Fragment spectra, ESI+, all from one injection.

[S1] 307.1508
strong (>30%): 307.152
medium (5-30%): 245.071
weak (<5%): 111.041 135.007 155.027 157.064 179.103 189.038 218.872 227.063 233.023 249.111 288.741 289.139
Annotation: Losses from the precursor: H2O to 289.139. Best ion formula, uncertain: C15H24NaO5+. A better scan would help confirm this. RT 3.4 min.

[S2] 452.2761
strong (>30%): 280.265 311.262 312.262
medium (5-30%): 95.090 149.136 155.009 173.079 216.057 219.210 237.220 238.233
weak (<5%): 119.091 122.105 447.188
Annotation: Best ion formula, uncertain: C21H43NO7P+. Some main peaks are unassigned, so the spectrum may be mixed. RT 5.6 min.

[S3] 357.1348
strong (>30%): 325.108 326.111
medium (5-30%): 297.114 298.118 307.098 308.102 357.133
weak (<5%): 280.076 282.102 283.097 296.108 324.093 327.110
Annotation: Losses from the precursor: CH4O to 325.108, C2H4O2 to 297.114. No confident formula. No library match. RT 5.6 min.

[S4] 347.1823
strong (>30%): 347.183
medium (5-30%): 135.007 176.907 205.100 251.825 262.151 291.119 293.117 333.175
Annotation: Losses from the precursor: C4H8 to 291.119. Best ion formula, uncertain: C18H28NaO5+. This ion alone may not settle the call. RT 5.8 min.

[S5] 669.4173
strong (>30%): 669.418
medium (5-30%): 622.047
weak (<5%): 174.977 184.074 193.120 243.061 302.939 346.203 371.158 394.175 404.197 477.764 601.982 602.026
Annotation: No confident formula. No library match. RT 6.2 min.

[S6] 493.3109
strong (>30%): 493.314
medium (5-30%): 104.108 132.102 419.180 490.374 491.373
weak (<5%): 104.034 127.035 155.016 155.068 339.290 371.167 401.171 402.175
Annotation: Fragments with one fitting formula: 132.102 C6H14NO2+, 104.034 C3H6NO3+. No confident formula. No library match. RT 6.2 min.

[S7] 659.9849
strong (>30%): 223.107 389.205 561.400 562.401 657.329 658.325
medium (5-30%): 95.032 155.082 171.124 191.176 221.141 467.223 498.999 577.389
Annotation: Fragments with one fitting formula: 171.124 C7H15N4O+, 155.082 C7H11N2O2+. No confident formula. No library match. RT 6.3 min.

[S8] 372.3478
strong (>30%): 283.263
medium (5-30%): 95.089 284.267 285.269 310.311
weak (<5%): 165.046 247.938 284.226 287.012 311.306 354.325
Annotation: Assigned ions: 310.311 C20H40NO+, 283.263 C18H35O2+. [M]+ of C22H46NO3; a weak lead is 2-hexadecanoyloxyethyl-(2-hydroxyethyl)-dimethylazanium, CCCCCCCCCCCCCCCC(=O)OCC[N+](C)(C)CCO or something close to it. Confidence 0.58. RT 6.5 min.
Possible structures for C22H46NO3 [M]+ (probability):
- 2-hexadecanoyloxyethyl-(2-hydroxyethyl)-dimethylazanium, CCCCCCCCCCCCCCCC(=O)OCC[N+](C)(C)CCO: 58%
- not listed: 42%

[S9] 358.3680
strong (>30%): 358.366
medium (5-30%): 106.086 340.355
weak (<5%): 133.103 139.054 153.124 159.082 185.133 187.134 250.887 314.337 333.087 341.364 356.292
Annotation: Best ion formula, uncertain: C22H48NO2+. RT 6.7 min.

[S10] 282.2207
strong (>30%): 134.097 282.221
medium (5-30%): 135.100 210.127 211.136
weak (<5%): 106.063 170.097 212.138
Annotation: Main product ions: 210.127 C15H16N+, 134.097 C9H12N+. [M+H]+ of C20H27N; best candidate, uncertain: N-phenyl-4-(2,4,4-trimethylpentan-2-yl)aniline, CC(C)(C)CC(C)(C)c1ccc(Nc2ccccc2)cc1. Likely class: Benzene and substituted derivatives. Confidence 0.58. RT 7.6 min.
Possible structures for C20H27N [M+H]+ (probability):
- N-phenyl-4-(2,4,4-trimethylpentan-2-yl)aniline, CC(C)(C)CC(C)(C)c1ccc(Nc2ccccc2)cc1: 58%
- DBDPA, CC(C)(C)c1ccc(Nc2ccc(C(C)(C)C)cc2)cc1: 10%
- 4-(2-methylheptan-2-yl)-N-phenylaniline, CCCCCC(C)(C)c1ccc(Nc2ccccc2)cc1: 6%
- not listed: 26%

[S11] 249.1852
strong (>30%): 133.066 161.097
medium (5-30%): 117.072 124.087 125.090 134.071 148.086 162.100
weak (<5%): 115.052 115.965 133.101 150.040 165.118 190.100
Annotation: Best ion formula, uncertain: C16H25O2+. This spectrum alone may not be enough to confirm it. Confidence 0.81. RT 8.0 min.

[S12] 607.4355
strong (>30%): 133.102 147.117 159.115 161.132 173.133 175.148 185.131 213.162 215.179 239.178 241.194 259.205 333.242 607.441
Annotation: Fragments with one fitting formula: 161.132 C12H17+, 147.117 C11H15+, 133.102 C10H13+. No confident formula. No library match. RT 8.2 min.

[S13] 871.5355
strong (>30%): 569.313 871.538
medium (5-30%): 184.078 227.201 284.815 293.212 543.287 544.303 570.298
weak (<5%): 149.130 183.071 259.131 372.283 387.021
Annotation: No confident formula. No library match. RT 8.7 min.

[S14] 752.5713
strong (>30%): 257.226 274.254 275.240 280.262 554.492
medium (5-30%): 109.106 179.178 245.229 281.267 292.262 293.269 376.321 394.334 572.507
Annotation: Losses from the precursor: C6H12O6 to 572.507. Best ion formula, uncertain: C43H78NO9+. A better scan would help confirm this. RT 8.8 min.

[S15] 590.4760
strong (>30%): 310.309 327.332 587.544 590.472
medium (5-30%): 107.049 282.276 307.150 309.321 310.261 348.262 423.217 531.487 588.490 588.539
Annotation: Fragments with one fitting formula: 107.049 C7H7O+. No confident formula. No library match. RT 9.7 min.

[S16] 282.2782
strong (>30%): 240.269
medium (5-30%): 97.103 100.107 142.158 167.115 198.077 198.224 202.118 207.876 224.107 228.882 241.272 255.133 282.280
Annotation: Ion C18H36NO+, likely [M+H]+ of C18H35NO; structure open. A better scan would help confirm this. Confidence 0.77. RT 12.3 min.

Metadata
Source given for the study: Coral
Mass spectrometer: Q Exactive
Dataset: Coral Organelles
